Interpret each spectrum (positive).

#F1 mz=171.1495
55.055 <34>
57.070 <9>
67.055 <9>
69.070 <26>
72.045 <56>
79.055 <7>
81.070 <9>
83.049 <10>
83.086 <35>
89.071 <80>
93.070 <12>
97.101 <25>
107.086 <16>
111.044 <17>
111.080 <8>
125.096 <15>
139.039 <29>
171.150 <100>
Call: Tentatively 3-Cyclohexyl-1,1-dimethylurea, CN(C)C(=O)NC1CCCCC1 (C9H18N2O, [M+H]+). RT = 0.4 min.
Structure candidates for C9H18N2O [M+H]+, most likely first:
  3-Cyclohexyl-1,1-dimethylurea, CN(C)C(=O)NC1CCCCC1, p=54%
  N,N,4,4,6-pentamethyl-5,6-dihydro-1,3-oxazin-2-amine, CC1CC(C)(C)N=C(N(C)C)O1, p=3%
  other, p=43%
Annotated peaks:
  171.150: precursor
  111.080: C7H11O+ loss of C2H8N2
  107.086: C8H11+ loss of CH8N2O
  97.101: C7H13+ loss of C2H6N2O
  93.070: C7H9+ loss of C2H10N2O
  89.071: C3H9N2O+ loss of C6H10
  83.086: C6H11+ loss of C3H8N2O
  83.049: C5H7O+ loss of C4H12N2
  81.070: C6H9+ loss of C3H10N2O
  79.055: C6H7+ loss of C3H12N2O
  72.045: C3H6NO+ loss of C6H13N
  69.070: C5H9+
  67.055: C5H7+
  57.070: C4H9+
  55.055: C4H7+

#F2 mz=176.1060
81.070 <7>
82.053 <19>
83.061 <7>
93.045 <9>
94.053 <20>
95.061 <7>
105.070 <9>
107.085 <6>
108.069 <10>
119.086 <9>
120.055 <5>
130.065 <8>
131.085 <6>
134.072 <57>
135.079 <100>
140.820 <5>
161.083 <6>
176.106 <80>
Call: Ion formula probably C11H14NO+. This spectrum alone may not be enough to confirm it. RT = 0.3 min

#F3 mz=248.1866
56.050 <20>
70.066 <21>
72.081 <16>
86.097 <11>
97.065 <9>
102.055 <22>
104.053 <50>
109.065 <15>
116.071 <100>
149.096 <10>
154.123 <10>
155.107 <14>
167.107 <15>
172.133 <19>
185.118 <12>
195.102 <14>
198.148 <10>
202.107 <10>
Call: Ion formula probably C12H26NO4+. This scan alone may not settle the call. RT = 0.6 min.
Annotated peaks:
  198.148: C11H20NO2+ loss of CH6O2
  185.118: C10H17O3+ loss of C2H9NO
  172.133: C9H18NO2+ loss of C3H8O2
  167.107: C10H15O2+ loss of C2H11NO2
  155.107: C9H15O2+ loss of C3H11NO2
  154.123: C9H16NO+ loss of C3H10O3
  149.096: C10H13O+ loss of C2H13NO3
  116.071: C5H10NO2+
  109.065: C7H9O+
  102.055: C4H8NO2+
  97.065: C6H9O+
  86.097: C5H12N+
  72.081: C4H10N+
  70.066: C4H8N+
  56.050: C3H6N+

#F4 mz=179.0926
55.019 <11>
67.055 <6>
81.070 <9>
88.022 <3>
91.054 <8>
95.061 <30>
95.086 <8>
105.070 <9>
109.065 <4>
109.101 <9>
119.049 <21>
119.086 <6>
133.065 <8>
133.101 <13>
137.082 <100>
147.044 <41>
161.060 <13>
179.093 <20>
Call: Ion C8H11N4O+, likely [M+H]+ of C8H10N4O; structure open. This scan alone may not settle the call. RT = 0.3 min.
Annotated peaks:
  179.093: precursor
  137.082: C6H9N4+ loss of C2H2O
  95.061: C5H7N2+ loss of C3H4N2O
  81.070: C6H9+ loss of C2H2N4O
  67.055: C5H7+
  55.019: C3H3O+

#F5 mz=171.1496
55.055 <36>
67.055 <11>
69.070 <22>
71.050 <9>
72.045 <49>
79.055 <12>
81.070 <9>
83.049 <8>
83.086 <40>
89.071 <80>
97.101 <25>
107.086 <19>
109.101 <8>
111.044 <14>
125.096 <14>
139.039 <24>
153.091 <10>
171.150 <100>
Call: Tentatively 3-Cyclohexyl-1,1-dimethylurea, CN(C)C(=O)NC1CCCCC1 (C9H18N2O, [M+H]+). RT = 0.1 min.
Structure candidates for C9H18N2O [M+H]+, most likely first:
  3-Cyclohexyl-1,1-dimethylurea, CN(C)C(=O)NC1CCCCC1, p=54%
  N,N,4,4,6-pentamethyl-5,6-dihydro-1,3-oxazin-2-amine, CC1CC(C)(C)N=C(N(C)C)O1, p=4%
  other, p=42%
Annotated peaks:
  171.150: precursor
  109.101: C8H13+ loss of CH6N2O
  107.086: C8H11+ loss of CH8N2O
  97.101: C7H13+ loss of C2H6N2O
  89.071: C3H9N2O+ loss of C6H10
  83.086: C6H11+ loss of C3H8N2O
  83.049: C5H7O+ loss of C4H12N2
  81.070: C6H9+ loss of C3H10N2O
  79.055: C6H7+ loss of C3H12N2O
  72.045: C3H6NO+ loss of C6H13N
  71.050: C4H7O+
  69.070: C5H9+
  67.055: C5H7+
  55.055: C4H7+

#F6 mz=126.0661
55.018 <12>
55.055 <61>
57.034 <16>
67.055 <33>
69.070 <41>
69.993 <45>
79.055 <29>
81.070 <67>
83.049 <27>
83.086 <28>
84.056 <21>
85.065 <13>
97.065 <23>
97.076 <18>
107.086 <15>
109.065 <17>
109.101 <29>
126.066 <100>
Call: Ion formula C5H8N3O+; adduct and structure open. This scan alone may not settle the call. RT = 0.3 min

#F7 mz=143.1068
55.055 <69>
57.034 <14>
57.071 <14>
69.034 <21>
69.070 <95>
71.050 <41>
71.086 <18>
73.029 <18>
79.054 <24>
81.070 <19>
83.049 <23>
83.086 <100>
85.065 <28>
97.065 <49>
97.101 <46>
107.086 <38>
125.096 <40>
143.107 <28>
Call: Ion C8H15O2+, likely [M+H]+ of C8H14O2; structure open. RT = 0.3 min.
Structure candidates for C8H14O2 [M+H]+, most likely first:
  CCCC1CCCC(=O)O1, p=10%
  other, p=90%
Annotated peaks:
  143.107: precursor
  107.086: C8H11+ loss of 2 H2O
  97.101: C7H13+ loss of CH2O2
  97.065: C6H9O+ loss of C2H6O
  85.065: C5H9O+ loss of C3H6O
  83.086: C6H11+ loss of C2H4O2
  83.049: C5H7O+ loss of C3H8O
  81.070: C6H9+ loss of C2H6O2
  79.054: C6H7+ loss of C2H8O2
  73.029: C3H5O2+ loss of C5H10
  71.086: C5H11+ loss of C3H4O2
  71.050: C4H7O+ loss of C4H8O
  69.070: C5H9+ loss of C3H6O2
  69.034: C4H5O+ loss of C4H10O
  57.071: C4H9+ loss of C4H6O2
  57.034: C3H5O+ loss of C5H10O
  55.055: C4H7+ loss of C4H8O2

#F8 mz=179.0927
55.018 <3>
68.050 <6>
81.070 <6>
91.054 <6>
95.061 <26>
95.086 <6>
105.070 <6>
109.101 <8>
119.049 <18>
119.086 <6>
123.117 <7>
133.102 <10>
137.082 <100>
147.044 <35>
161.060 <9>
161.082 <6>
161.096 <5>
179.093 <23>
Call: Ion C8H11N4O+, likely [M+H]+ of C8H10N4O; structure open. This scan alone may not settle the call. RT = 0.5 min.
Annotated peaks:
  179.093: precursor
  161.082: C8H9N4+ loss of H2O
  137.082: C6H9N4+ loss of C2H2O
  95.061: C5H7N2+ loss of C3H4N2O
  81.070: C6H9+ loss of C2H2N4O
  68.050: C4H6N+

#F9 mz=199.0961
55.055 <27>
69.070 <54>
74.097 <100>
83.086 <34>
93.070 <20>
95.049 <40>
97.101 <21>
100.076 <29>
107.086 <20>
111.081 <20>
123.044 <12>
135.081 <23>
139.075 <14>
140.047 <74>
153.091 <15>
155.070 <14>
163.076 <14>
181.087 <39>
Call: Ion C10H15O4+, likely [M+H]+ of C10H14O4; structure open. RT = 0.4 min.
Annotated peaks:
  181.087: C10H13O3+ loss of H2O
  163.076: C10H11O2+ loss of 2 H2O
  155.070: C8H11O3+ loss of C2H4O
  153.091: C9H13O2+ loss of CH2O2
  140.047: C7H8O3+•
  139.075: C8H11O2+ loss of C2H4O2
  135.081: C9H11O+ loss of CH2O2 + H2O
  123.044: C7H7O2+ loss of C3H8O2
  111.081: C7H11O+ loss of C3H4O3
  107.086: C8H11+ loss of C2H4O4
  97.101: C7H13+
  95.049: C6H7O+
  93.070: C7H9+
  83.086: C6H11+
  69.070: C5H9+
  55.055: C4H7+

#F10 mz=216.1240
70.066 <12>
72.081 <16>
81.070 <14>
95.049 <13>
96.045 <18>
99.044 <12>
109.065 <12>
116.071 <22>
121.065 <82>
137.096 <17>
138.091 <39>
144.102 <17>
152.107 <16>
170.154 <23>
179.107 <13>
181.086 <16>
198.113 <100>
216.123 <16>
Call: Ion C10H18NO4+, likely [M+H]+ of C10H17NO4; structure open. RT = 0.7 min.
Annotated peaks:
  216.123: precursor
  198.113: C10H16NO3+ loss of H2O
  181.086: C10H13O3+ loss of H2O + NH3
  152.107: C9H14NO+ loss of CH2O2 + H2O
  144.102: C7H14NO2+ loss of C3H4O2
  138.091: C8H12NO+ loss of C2H6O3
  137.096: C9H13O+ loss of CH5NO3
  121.065: C8H9O+ loss of C2H9NO3
  116.071: C5H10NO2+
  109.065: C7H9O+
  99.044: C5H7O2+
  96.045: C5H6NO+
  95.049: C6H7O+
  81.070: C6H9+
  72.081: C4H10N+
  70.066: C4H8N+

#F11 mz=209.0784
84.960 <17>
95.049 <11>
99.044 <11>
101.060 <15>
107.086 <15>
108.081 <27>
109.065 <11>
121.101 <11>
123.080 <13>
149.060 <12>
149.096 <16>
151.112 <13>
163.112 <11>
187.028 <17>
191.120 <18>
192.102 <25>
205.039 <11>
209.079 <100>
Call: Ion formula C9H14NaO4+; adduct and structure open. This ion alone may not settle the call. RT = 0.7 min

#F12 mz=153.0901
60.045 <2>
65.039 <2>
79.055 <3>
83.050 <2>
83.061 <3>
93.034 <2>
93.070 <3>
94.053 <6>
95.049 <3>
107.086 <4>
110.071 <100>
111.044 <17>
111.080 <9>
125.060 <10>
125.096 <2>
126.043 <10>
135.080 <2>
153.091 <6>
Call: Ion C9H13O2+, likely [M+H]+ of C9H12O2; structure open. RT = 0.4 min

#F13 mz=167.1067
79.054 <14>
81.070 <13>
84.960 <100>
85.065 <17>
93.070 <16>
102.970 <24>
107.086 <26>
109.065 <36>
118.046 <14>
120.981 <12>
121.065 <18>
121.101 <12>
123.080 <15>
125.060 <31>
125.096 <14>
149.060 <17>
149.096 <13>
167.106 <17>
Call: Ion C10H15O2+, likely [M+H]+ of C10H14O2; structure open. RT = 0.8 min.
Annotated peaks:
  167.106: precursor
  149.096: C10H13O+ loss of H2O
  125.060: C7H9O2+ loss of C3H6
  121.065: C8H9O+ loss of C2H6O
  109.065: C7H9O+ loss of C3H6O
  107.086: C8H11+ loss of C2H4O2
  93.070: C7H9+ loss of C3H6O2
  85.065: C5H9O+ loss of C5H6O
  81.070: C6H9+ loss of C4H6O2
  79.054: C6H7+ loss of C4H8O2

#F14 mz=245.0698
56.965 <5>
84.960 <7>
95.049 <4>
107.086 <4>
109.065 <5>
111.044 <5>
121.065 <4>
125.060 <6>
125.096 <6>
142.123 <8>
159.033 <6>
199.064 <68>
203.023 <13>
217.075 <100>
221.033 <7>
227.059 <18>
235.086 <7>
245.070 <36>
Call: Reads as metal adduct ion. RT = 0.8 min

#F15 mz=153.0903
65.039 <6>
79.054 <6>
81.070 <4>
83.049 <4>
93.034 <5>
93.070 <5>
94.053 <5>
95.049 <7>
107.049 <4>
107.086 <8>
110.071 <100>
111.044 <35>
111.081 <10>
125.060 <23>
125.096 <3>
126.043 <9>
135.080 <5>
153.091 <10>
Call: Ion C9H13O2+, likely [M+H]+ of C9H12O2; structure open. RT = 0.1 min

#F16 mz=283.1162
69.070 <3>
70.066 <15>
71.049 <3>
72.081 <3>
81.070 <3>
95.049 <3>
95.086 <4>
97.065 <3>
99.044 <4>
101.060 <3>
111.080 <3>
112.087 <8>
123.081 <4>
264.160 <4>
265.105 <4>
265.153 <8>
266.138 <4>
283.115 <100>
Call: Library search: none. Formula: undetermined. Precursor loses H2O to 265.105. Small ions: 112.087 C5H10N3+, 99.044 C5H7O2+, 95.086 C7H11+, 81.070 C6H9+, 72.081 C4H10N+, 71.049 C4H7O+, 70.066 C4H8N+, 69.070 C5H9+. Often a marker: 70.066 (proline immonium); isomers are possible. RT = 0.6 min

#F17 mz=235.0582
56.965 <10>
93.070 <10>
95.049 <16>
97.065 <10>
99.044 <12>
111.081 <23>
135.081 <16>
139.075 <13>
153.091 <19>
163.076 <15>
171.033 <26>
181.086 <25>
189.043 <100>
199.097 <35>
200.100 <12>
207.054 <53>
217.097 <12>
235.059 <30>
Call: Ion formula probably C10H12NaO5+. This scan alone may not settle the call. RT = 0.8 min

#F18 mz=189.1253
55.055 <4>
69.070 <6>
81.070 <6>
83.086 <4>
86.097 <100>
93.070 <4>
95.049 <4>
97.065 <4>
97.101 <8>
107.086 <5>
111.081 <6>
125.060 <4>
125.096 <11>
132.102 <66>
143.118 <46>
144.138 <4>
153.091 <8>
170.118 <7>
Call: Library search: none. Formula: undetermined. Small ions: 97.101 C7H13+, 86.097 C5H12N+, 81.070 C6H9+, 69.070 C5H9+. Often a marker: 86.097 (leucine or isoleucine immonium); isomers are possible. RT = 0.7 min

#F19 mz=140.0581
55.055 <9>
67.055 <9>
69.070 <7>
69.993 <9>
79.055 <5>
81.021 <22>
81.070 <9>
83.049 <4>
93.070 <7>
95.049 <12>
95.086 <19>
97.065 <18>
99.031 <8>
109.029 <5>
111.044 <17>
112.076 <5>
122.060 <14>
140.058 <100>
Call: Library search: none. Formula: undetermined. Small ions: 111.044 C6H7O2+, 109.029 C6H5O2+, 95.049 C6H7O+, 83.049 C5H7O+, 79.055 C6H7+, 67.055 C5H7+. RT = 0.2 min

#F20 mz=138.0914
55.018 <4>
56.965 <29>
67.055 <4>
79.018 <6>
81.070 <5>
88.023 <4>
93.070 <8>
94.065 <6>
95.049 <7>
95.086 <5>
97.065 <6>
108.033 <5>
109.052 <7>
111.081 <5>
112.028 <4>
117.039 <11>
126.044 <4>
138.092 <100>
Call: Ion C8H12NO+, likely [M+H]+ of C8H11NO; structure open. RT = 0.7 min.
Annotated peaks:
  138.092: precursor
  111.081: C7H11O+ loss of HCN
  109.052: C6H7NO+•
  97.065: C6H9O+ loss of C2H3N
  95.086: C7H11+ loss of HNCO
  95.049: C6H7O+ loss of C2H5N
  94.065: C6H8N+ loss of C2H4O
  93.070: C7H9+ loss of CH3NO
  81.070: C6H9+ loss of C2H3NO
  79.018: C5H3O+ loss of C3H9N
  67.055: C5H7+ loss of C3H5NO
  55.018: C3H3O+ loss of C5H9N

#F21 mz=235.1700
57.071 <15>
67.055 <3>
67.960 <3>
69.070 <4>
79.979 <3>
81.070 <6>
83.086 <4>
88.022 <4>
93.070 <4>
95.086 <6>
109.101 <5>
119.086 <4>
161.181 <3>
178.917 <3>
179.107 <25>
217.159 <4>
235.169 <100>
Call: Likely 3,5-Ditert-butyl-4-hydroxybenzaldehyde, CC(C)(C)c1cc(C=O)cc(C(C)(C)C)c1O or a close isomer (C15H22O2, [M+H]+). RT = 0.3 min.
Structure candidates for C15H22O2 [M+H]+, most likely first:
  3,5-Ditert-butyl-4-hydroxybenzaldehyde, CC(C)(C)c1cc(C=O)cc(C(C)(C)C)c1O, p=48%
  3,5-Di-tert-butylsalicylaldehyde, CC(C)(C)c1cc(C=O)c(O)c(C(C)(C)C)c1, p=9%
  other, p=43%
Annotated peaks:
  235.169: precursor
  217.159: C15H21O+ loss of H2O
  179.107: C11H15O2+ loss of C4H8
  119.086: C9H11+
  109.101: C8H13+
  95.086: C7H11+
  93.070: C7H9+
  83.086: C6H11+
  81.070: C6H9+
  69.070: C5H9+
  67.055: C5H7+
  57.071: C4H9+

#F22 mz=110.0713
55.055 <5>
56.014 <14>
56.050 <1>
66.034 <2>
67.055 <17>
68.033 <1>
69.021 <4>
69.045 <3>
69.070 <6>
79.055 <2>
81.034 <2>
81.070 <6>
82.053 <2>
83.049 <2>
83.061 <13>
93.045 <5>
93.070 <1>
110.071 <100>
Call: Ion C5H8N3+, likely [M+H]+ of C5H7N3; structure open. RT = 0.1 min

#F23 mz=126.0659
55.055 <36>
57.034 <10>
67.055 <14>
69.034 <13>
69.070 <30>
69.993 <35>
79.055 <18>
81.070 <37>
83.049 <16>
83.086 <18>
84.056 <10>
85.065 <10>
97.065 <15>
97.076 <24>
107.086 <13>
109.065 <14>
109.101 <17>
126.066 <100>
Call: Ion formula C5H8N3O+; adduct and structure open. This scan alone may not settle the call. RT = 0.5 min

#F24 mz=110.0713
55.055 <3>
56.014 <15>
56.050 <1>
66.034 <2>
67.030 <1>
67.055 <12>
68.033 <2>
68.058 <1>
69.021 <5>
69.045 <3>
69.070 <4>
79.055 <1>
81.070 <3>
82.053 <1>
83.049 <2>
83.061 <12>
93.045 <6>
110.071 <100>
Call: Ion C5H8N3+, likely [M+H]+ of C5H7N3; structure open. RT = 0.5 min

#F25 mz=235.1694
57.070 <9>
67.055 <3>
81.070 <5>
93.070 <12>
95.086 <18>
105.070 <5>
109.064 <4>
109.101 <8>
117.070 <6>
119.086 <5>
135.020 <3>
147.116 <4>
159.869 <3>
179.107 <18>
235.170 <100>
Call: Likely 3,5-Ditert-butyl-4-hydroxybenzaldehyde, CC(C)(C)c1cc(C=O)cc(C(C)(C)C)c1O or a close isomer (C15H22O2, [M+H]+). RT = 0.5 min.
Structure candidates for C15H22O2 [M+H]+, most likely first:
  3,5-Ditert-butyl-4-hydroxybenzaldehyde, CC(C)(C)c1cc(C=O)cc(C(C)(C)C)c1O, p=46%
  3,5-Di-tert-butylsalicylaldehyde, CC(C)(C)c1cc(C=O)c(O)c(C(C)(C)C)c1, p=9%
  other, p=45%
Annotated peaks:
  235.170: precursor
  179.107: C11H15O2+ loss of C4H8
  147.116: C11H15+ loss of C4H8O2
  119.086: C9H11+
  117.070: C9H9+
  109.101: C8H13+
  109.064: C7H9O+
  105.070: C8H9+
  95.086: C7H11+
  93.070: C7H9+
  81.070: C6H9+
  67.055: C5H7+
  57.070: C4H9+

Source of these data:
Source: Homo sapiens
Instrument: Q Exactive
Extract: ethanol-water (9:1)
Material: feces
Method: C18 positive ESI, Q Exactive
Clinical group: healthy
Study: Amerindians UrbanizationGradient
Keywords: feces, urine, skin, urban
Repository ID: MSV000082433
